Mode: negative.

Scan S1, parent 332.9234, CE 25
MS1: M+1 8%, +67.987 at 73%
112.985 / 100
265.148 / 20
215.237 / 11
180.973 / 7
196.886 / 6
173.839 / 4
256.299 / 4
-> Likely inorganic or metal-containing ion. A better scan would help confirm this. Confidence 0.78. Elutes at 946 s.

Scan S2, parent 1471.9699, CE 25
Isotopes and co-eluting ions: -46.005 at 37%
279.234 / 100 = C18H31O2-
152.995 / 60
301.905 / 41
415.227 / 39 = C21H36O6P-
78.958 / 35
253.218 / 33 = C16H29O2-
389.206 / 17
1042.520 / 14 = C52H84O17P2-•
1203.041 / 13
332.091 / 12
433.239 / 12 = C28H33O4-
223.244 / 12 = C16H31-
-> Best ion formula, uncertain: C83H141O17P2-. Likely class: Glycerophospholipids. Confidence 0.82. Elutes at 943 s.

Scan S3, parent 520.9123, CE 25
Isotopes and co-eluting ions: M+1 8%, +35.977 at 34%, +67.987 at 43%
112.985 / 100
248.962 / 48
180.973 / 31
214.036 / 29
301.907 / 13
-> Likely inorganic or metal-containing ion. Confidence 0.65. Elutes at 944 s.

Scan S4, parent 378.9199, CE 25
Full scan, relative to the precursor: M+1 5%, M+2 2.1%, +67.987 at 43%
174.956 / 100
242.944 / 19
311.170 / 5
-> Likely inorganic or metal-containing ion. Confidence 0.80. Elutes at 944 s.

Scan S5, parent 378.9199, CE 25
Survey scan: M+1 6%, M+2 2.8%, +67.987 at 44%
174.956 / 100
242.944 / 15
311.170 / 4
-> Likely inorganic or metal-containing ion. Confidence 0.80. Elutes at 950 s.

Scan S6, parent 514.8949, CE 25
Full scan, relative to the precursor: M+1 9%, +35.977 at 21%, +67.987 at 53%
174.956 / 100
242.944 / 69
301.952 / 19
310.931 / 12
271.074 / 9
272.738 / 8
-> Likely inorganic or metal-containing ion. Confidence 0.80. Elutes at 944 s.

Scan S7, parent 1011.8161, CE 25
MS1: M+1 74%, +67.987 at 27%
951.793 / 100 = C56H108N2O7P- (C2H4O2 lost)
281.250 / 50 = C18H33O2-
669.535 / 46
168.043 / 31 = C4H11NO4P-
667.521 / 31 = C38H72N2O5P-
283.264 / 30 = C18H35O2-
951.592 / 12
78.958 / 8
464.225 / 7
112.984 / 6
571.434 / 6
737.429 / 6
833.343 / 6
195.067 / 6 = C10H11O4-
257.800 / 6
162.051 / 6
245.245 / 5
155.986 / 5 = C5H3NO3P-
167.804 / 5
-> Best ion formula, uncertain: C58H112N2O9P-. Confidence 0.66. Elutes at 948 s.
Possible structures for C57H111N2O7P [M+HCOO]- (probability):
CCCCCCC=CCCCCCCCCCC(=O)OC(C=CCCCCCCCCCCCCC)C(COP(=O)([O-])OCC[N+](C)(C)C)NC(=O)CCCCCCCCCCCCCCC: 16%
CCCCCCC=CCCCCCCCCCC(=O)OC(C=CCCCCCCCCCCC)C(COP(=O)([O-])OCC[N+](C)(C)C)NC(=O)CCCCCCCCCCCCCCCCC: 8%
not listed: 76%

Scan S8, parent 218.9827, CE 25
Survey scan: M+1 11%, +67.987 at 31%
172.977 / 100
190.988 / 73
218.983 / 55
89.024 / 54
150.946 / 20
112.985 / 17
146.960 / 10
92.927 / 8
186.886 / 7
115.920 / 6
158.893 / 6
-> Likely inorganic or metal-containing ion. Confidence 0.80. Elutes at 947 s.

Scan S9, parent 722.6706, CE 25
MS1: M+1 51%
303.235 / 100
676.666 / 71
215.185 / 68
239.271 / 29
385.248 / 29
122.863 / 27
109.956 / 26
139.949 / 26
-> Best ion formula, uncertain: C45H88NO5-. Much of the strong signal is not assigned to this ion. Elutes at 949 s.

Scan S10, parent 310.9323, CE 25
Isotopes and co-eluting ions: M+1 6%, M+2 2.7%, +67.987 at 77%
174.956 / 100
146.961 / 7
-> Likely inorganic or metal-containing ion. Confidence 0.80. Elutes at 948 s.

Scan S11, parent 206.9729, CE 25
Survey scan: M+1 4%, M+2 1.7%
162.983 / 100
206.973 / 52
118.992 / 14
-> Likely inorganic or metal-containing ion. Confidence 0.80. Elutes at 944 s.

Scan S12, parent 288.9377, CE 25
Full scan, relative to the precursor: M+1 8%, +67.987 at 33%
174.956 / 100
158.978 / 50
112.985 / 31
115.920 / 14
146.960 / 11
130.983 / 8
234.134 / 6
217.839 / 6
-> Likely inorganic or metal-containing ion. Confidence 0.80. Elutes at 945 s.

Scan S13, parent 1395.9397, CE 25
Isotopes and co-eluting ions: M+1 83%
253.218 / 100 = C16H29O2-
152.995 / 61 = C3H6O5P-
279.234 / 59 = C18H31O2-
389.211 / 32 = C19H34O6P-
78.958 / 30
415.227 / 20 = C21H36O6P-
277.220 / 20
281.250 / 16 = C18H33O2-
669.452 / 13
407.222 / 12 = C19H36O7P-
301.904 / 11
695.466 / 9
643.435 / 8
433.239 / 7 = C28H33O4-
671.471 / 6
413.211 / 5 = C21H34O6P-
709.879 / 4
667.429 / 4
788.697 / 4
-> Best ion formula, uncertain: C77H137O17P2-. Confidence 0.53. Elutes at 947 s.

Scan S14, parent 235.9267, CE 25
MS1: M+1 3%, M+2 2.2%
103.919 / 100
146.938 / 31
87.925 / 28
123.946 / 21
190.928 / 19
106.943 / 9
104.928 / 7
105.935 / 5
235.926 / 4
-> Likely inorganic or metal-containing ion. Confidence 0.80. Elutes at 948 s.

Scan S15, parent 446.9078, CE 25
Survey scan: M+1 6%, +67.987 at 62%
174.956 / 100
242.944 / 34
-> Likely inorganic or metal-containing ion. A better scan would help confirm this. Confidence 0.78. Elutes at 945 s.

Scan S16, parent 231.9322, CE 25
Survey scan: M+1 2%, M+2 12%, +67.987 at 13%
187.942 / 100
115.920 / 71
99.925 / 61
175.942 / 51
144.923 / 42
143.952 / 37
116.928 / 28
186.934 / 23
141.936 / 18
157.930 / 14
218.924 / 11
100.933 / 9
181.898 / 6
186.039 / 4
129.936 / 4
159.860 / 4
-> Likely inorganic or metal-containing ion. Confidence 0.80. Elutes at 950 s.

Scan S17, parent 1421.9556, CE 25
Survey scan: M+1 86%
279.234 / 100 = C18H31O2-
253.218 / 97 = C16H29O2-
152.995 / 82 = C3H6O5P-
78.958 / 48
389.211 / 30 = C19H34O6P-
415.227 / 28 = C21H36O6P-
281.249 / 27 = C18H33O2-
277.218 / 18 = C18H29O2-
1421.943 / 17 = C79H139O17P2- precursor
695.468 / 15
669.455 / 15
305.250 / 14 = C20H33O2-
433.238 / 12 = C21H38O7P-
407.224 / 7 = C26H31O4-
96.969 / 7
413.210 / 7 = C21H34O6P-
253.247 / 6
215.982 / 6
693.462 / 5
417.242 / 4 = C21H38O6P-
-> Ion C79H139O17P2-, likely [M-H]- of C79H140O17P2; structure open. Likely class: Glycerophospholipids. Confidence 0.71. Elutes at 948 s.

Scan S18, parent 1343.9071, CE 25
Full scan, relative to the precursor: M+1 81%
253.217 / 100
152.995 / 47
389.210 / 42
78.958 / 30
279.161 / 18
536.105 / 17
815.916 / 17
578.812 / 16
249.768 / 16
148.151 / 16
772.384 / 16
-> Likely the lipid CL 64:4 (C73H134O17P2, [M-H]-). Elutes at 945 s.

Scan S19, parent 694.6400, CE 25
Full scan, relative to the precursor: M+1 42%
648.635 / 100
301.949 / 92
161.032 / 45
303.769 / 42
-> Composition C43H84NO5-; not identified further. A better scan would help confirm this. Elutes at 947 s.

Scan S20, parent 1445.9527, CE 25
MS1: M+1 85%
253.218 / 100 = C16H29O2-
152.995 / 48
281.250 / 33 = C18H33O2-
78.958 / 32
389.212 / 31 = C19H34O6P-
1445.955 / 19 = C81H139O17P2- precursor
279.234 / 17 = C18H31O2-
407.222 / 13 = C19H36O7P-
671.471 / 12
717.456 / 12
327.235 / 8 = C22H31O2-
254.221 / 6
283.244 / 5 = C21H31-
-> Tentatively the lipid CL 72:9 (C81H140O17P2, [M-H]-). Confidence 0.52. Elutes at 946 s.

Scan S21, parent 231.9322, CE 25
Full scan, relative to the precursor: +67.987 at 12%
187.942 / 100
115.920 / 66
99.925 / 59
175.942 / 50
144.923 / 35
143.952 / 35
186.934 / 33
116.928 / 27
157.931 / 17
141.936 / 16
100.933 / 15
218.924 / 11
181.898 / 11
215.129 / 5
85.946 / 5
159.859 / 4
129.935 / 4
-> Likely inorganic or metal-containing ion. Confidence 0.80. Elutes at 944 s.

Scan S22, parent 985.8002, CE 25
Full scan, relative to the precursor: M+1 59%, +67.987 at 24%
925.776 / 100 = C54H106N2O7P- (C2H4O2 lost)
669.536 / 63 = C38H74N2O5P-
255.234 / 48 = C16H31O2-
168.043 / 28 = C4H11NO4P-
78.958 / 10
641.499 / 8
283.267 / 7
333.290 / 6
407.139 / 5
231.934 / 5
-> Ion C56H110N2O9P-, likely [M+HCOO]- of C55H109N2O7P; structure open. Confidence 0.98. Elutes at 944 s.
Possible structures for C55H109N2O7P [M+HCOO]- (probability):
CCCCCCCCCCCC=CC(OC(=O)CCCCCCCCCCCCCCC)C(COP(=O)([O-])OCC[N+](C)(C)C)NC(=O)CCCCCCCCCCCCCCCCC: 9%
CCCCCCCCCCCCCC=CC(OC(=O)CCCCCCCCCCCCCCC)C(COP(=O)([O-])OCC[N+](C)(C)C)NC(=O)CCCCCCCCCCCCCCC: 9%
not listed: 82%

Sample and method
Organism or sample type: Homo sapiens
Mass spectrometer: ABI Sciex 6600 TripleTOF
Strain: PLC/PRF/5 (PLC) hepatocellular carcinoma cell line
Material: Cultured cells
Genotype: wild type
Sample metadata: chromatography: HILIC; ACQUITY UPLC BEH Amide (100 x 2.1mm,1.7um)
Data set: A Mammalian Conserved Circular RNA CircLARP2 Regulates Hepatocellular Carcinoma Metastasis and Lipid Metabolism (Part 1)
